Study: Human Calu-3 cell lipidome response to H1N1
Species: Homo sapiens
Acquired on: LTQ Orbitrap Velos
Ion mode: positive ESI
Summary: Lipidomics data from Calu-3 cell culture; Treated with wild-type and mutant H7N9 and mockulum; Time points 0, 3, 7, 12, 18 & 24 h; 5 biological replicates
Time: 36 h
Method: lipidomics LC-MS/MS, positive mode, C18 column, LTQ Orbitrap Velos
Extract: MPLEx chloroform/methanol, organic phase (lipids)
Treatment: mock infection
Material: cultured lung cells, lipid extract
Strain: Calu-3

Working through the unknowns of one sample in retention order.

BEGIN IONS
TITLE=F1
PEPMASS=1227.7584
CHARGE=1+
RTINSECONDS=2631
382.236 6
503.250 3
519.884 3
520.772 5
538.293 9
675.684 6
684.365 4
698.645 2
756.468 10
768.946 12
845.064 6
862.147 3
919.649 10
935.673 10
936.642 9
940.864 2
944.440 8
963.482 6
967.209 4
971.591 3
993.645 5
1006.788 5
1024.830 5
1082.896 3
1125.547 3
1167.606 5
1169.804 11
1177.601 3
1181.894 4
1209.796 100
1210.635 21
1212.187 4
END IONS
Best ion formula, uncertain: C60H111N2O23+. Another ion of the same compound would help confirm this. Some main peaks are unassigned, so the spectrum may be mixed.

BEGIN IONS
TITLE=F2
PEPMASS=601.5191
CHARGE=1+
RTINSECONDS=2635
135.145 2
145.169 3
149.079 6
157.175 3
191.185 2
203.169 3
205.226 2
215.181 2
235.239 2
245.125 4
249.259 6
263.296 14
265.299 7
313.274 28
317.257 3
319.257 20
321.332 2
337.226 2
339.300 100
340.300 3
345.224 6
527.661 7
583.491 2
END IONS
The ion is C39H69O4+. A better scan would help confirm this. Some main peaks are unassigned, so the spectrum may be mixed.

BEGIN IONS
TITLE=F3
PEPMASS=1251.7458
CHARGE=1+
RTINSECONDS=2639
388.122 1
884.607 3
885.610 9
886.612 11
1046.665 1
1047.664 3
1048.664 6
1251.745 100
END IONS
Best ion formula, uncertain: C60H110N2NaO23+. The selected precursor is its M+2 isotope peak.

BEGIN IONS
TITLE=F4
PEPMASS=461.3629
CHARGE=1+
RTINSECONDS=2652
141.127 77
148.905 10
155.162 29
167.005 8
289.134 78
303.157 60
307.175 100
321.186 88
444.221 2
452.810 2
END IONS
Best ion formula, uncertain: C29H49O4+. Another ion of the same compound would help confirm this. Some main peaks are unassigned, so the spectrum may be mixed.

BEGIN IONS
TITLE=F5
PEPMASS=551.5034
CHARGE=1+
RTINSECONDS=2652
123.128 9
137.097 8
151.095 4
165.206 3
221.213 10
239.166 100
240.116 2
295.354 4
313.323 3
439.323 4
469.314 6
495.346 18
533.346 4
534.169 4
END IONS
The ion is C35H67O4+. A better scan would help confirm this.

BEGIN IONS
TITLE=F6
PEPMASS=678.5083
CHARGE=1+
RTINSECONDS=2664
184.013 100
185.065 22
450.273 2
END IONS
Best ion formula, uncertain: C36H73NO8P+.

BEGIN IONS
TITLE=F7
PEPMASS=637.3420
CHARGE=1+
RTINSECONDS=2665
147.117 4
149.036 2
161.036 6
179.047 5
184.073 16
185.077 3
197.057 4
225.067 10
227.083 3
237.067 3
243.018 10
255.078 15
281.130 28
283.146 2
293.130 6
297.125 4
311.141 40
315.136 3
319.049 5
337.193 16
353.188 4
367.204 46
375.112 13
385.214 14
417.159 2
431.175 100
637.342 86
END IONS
Tentative formulas, best first: C34H55O7P2+ (100% of fragment height). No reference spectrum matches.

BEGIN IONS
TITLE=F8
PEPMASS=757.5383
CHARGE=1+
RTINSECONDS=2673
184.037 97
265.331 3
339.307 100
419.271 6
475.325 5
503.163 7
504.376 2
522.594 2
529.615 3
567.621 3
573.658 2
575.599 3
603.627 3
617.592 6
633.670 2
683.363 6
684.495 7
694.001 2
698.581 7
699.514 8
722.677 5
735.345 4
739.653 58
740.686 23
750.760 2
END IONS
Best ion formula, uncertain: C42H78O9P+.

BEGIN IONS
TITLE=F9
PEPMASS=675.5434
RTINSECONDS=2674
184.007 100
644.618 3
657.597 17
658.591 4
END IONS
Best ion formula, uncertain: C37H76N2O6P+.

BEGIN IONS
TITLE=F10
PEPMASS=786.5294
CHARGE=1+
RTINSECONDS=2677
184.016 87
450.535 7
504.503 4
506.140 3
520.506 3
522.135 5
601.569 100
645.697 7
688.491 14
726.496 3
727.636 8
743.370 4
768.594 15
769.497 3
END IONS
Best ion formula, uncertain: C42H77NO10P+.
Peak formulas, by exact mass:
  688.491 C37H71NO8P+ loss of C5H6O2
  184.016 C7H7NO3P+

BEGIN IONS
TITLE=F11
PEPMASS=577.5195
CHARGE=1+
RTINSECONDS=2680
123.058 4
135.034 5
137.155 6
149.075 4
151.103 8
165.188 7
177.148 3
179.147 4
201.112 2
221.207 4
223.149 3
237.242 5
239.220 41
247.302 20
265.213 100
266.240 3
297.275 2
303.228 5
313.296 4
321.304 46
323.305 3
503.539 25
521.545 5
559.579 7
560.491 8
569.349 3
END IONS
The ion is C37H69O4+. A better scan would help confirm this.

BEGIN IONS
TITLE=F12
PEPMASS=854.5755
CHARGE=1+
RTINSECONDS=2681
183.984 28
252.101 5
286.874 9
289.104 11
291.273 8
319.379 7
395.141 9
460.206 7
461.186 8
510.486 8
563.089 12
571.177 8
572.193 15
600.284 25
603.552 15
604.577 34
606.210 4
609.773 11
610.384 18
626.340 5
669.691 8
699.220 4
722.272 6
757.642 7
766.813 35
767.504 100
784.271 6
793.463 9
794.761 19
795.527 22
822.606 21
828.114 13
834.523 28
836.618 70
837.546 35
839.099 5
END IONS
Best ion formula, uncertain: C43H85NO13P+. Another ion of the same compound would help confirm this.

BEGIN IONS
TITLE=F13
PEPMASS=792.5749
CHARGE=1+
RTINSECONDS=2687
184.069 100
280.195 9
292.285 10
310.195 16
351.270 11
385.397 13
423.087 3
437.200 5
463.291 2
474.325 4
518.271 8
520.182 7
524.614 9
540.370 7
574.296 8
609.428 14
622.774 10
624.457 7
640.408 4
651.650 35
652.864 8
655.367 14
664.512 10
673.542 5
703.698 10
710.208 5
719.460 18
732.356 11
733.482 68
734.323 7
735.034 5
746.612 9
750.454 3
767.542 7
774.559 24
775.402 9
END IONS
Best ion formula, uncertain: C42H83NO10P+.

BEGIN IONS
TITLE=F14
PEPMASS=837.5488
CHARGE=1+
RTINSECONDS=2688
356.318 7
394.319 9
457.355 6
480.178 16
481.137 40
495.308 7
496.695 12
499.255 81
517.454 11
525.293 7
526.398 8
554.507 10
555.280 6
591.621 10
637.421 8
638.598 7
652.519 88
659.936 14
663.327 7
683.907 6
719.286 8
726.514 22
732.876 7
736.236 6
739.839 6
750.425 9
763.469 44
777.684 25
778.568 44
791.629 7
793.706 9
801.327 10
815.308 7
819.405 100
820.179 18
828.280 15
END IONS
Best ion formula, uncertain: C43H82O13P+. Another ion of the same compound would help confirm this.

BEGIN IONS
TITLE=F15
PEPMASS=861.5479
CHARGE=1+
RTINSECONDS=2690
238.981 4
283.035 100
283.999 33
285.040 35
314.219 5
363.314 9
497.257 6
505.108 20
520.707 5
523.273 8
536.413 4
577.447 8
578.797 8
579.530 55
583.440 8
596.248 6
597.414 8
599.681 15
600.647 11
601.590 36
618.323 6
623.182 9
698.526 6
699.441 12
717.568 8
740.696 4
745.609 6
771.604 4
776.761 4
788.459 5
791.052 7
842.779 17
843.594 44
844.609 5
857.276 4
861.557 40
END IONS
Tentatively the lipid PI 34:0 (C43H83O13P, [M+Na]+).
Peak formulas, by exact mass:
  861.557 C43H83NaO13P+ precursor
  597.414 C30H62O9P+
  583.440 C30H63O10+
  579.530 C35H72NaO4+
  577.447 C35H61O6+
  285.040 C15H9O6+

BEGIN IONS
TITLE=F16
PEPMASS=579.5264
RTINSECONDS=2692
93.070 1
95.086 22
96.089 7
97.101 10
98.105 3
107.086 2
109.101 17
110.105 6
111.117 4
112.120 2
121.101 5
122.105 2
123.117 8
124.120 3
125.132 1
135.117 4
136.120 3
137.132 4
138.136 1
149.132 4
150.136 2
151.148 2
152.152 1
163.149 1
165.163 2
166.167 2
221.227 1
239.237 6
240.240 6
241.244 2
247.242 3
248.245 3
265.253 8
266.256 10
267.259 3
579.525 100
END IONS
Low-mass fragments fit 163.149 C12H19+, 151.148 C11H19+, 149.132 C11H17+, 137.132 C10H17+, 135.117 C10H15+, 125.132 C9H17+, 123.117 C9H15+, 121.101 C9H13+, 111.117 C8H15+, 109.101 C8H13+, 107.086 C8H11+, 97.101 C7H13+, 95.086 C7H11+, 93.070 C7H9+. No formula scored well. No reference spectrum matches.
